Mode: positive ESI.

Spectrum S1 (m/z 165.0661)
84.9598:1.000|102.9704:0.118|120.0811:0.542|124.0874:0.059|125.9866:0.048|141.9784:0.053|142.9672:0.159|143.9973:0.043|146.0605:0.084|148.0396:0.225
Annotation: Best ion formula, uncertain: C8H9N2O2+. This spectrum alone may not be enough to confirm it. Much of the strong signal is not assigned to this ion. tR 128 s.

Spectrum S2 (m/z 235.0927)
56.0500:0.241 (C3H6N+)|86.0965:0.127 (C5H12N+)|102.0551:1.000 (C4H8NO2+ (*CCNCC(=O)O))|103.0584:0.046|132.0659:0.296 (C5H10NO3+)|160.0605:0.370 (C6H10NO4+ (*CCN(CC(=O)O)CC(=O)O))|189.0874:0.196 (C7H13N2O4+)|217.0821:0.160 (C8H13N2O5+)|235.0926:0.280 (precursor)
Annotation: [M+H]+ of C8H14N2O6, probably Ethylenediaminetriacetic acid, O=C(O)CNCCN(CC(=O)O)CC(=O)O. tR 134 s.
Candidates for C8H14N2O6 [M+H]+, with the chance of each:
  Ethylenediaminetriacetic acid, O=C(O)CNCCN(CC(=O)O)CC(=O)O, p=0.71
  other, p=0.29

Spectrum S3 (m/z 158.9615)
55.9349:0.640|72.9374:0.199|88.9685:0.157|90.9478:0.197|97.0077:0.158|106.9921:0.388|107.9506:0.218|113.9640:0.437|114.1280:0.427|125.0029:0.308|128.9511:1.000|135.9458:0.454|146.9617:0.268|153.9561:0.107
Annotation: Likely inorganic or metal-containing ion. tR 125 s.

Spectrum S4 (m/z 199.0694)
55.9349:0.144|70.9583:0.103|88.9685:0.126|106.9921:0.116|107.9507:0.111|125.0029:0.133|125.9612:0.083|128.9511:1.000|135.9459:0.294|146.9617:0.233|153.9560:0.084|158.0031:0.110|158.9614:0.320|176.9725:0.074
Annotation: Ion formula C6H12N2NaO4+; adduct and structure open. Another ion of the same compound would help confirm this. Much of the strong signal is not assigned to this ion. tR 131 s.

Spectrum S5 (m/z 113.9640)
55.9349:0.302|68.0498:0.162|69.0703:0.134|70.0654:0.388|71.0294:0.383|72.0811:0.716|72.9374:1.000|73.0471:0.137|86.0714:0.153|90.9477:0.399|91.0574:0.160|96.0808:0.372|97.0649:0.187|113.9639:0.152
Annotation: Reads as iron adduct ion (FeC2H4NO+). This scan alone may not settle the call. tR 135 s.

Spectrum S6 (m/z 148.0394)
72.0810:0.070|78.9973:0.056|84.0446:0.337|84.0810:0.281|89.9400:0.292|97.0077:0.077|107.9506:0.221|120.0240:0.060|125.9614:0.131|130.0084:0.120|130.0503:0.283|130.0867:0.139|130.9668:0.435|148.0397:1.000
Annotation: Best ion formula, uncertain: C8H6NO2+. This spectrum alone may not be enough to confirm it. Much of the strong signal is not assigned to this ion. tR 124 s.

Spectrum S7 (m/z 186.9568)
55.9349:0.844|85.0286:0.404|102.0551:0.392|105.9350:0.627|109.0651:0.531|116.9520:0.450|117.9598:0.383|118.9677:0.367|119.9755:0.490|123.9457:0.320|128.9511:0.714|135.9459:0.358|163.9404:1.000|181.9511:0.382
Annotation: Likely inorganic or metal-containing ion. tR 127 s.

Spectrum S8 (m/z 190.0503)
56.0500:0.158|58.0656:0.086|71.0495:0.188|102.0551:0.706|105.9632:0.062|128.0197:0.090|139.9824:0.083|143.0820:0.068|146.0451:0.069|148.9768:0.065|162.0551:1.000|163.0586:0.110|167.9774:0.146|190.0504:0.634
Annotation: Ion formula C10H8NO3+; adduct and structure open. This scan alone may not settle the call. tR 136 s.

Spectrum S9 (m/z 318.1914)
60.0812:0.296 (C3H10N+)|83.0857:0.270 (C6H11+)|85.0286:0.808 (C4H5O2+)|111.0807:0.208 (C7H11O+)|129.0913:0.058 (C7H13O2+)|139.0758:0.157 (C8H11O2+)|144.1026:0.077 (C7H14NO2+)|157.0860:0.564 (C8H13O3+)|158.0894:0.056|175.0968:0.576 (C8H15O4+)|176.1001:0.063|241.1077:0.069 (C12H17O5+)|259.1179:0.245 (C12H19O6+)|318.1913:1.000 (precursor)
Annotation: A weak lead: CAR 8:1;O2, C15H27NO6, [M+H]+. tR 135 s.

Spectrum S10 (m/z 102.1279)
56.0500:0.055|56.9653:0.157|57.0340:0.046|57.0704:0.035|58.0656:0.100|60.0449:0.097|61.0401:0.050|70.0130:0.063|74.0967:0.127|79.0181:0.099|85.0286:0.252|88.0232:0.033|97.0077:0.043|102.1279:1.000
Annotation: C6H16N+; most likely C6H15N as [M+H]+. No structure assigned. tR 125 s.

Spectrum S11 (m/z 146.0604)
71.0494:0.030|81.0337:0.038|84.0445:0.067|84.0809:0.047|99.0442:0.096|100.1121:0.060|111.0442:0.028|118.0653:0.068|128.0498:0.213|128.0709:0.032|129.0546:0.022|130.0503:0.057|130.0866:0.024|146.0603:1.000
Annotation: Best ion formula, uncertain: C9H8NO+. tR 129 s.

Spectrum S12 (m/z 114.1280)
55.0548:0.283 (C4H7+)|55.9349:0.197|69.0703:0.116 (C5H9+)|70.0655:1.000 (C4H8N+)|71.0295:0.112|72.0811:0.358 (C4H10N+)|72.9374:0.726|74.9378:0.087|86.0714:0.086|90.9477:0.242|91.0574:0.095|96.0808:0.110|98.0965:0.112 (C6H12N+)|114.1280:0.237 (precursor)
Annotation: C7H16N+; most likely C7H15N as [M+H]+. No structure assigned. tR 123 s.

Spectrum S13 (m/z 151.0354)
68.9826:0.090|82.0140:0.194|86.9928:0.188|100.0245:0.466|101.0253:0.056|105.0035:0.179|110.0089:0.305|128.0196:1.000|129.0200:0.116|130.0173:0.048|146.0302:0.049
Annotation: Reads as magnesium adduct ion (MgC5H7N2O2+). tR 130 s.

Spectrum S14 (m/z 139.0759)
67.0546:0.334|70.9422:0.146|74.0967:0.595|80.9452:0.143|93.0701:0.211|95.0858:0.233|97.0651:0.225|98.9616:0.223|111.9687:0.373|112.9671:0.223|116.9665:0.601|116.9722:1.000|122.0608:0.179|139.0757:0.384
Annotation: Mass differences fit C2H2O to 97.0651, CO2 to 95.0858, CH2O2 to 93.0701. Fragments with one fitting formula: 97.0651 C6H9O+, 95.0858 C7H11+, 93.0701 C7H9+, 74.0967 C4H12N+, 67.0546 C5H7+. Formula: undetermined. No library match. tR 128 s.

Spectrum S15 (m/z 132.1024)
60.0449:0.047 (C2H6NO+)|72.9374:0.048|86.0965:1.000 (C5H12N+)|87.0999:0.062|88.0043:0.200|88.0394:0.117 (C3H6NO2+)|89.0020:0.119|97.0097:0.054|115.9643:0.043
Annotation: [M+H]+ of C6H13NO2; a weak lead is Leucine, CC(C)CC(N)C(=O)O or something close to it. tR 134 s.
Candidates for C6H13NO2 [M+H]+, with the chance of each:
  Leucine, CC(C)CC(N)C(=O)O, p=0.64
  Isoleucine, CCC(C)C(N)C(=O)O, p=0.08
  other, p=0.28

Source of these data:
Organism: Homo sapiens
Mass spectrometer: Q Exactive
Study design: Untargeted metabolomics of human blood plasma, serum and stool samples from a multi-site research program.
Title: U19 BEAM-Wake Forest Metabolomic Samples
Keywords: Serum, Plasma, Fecal
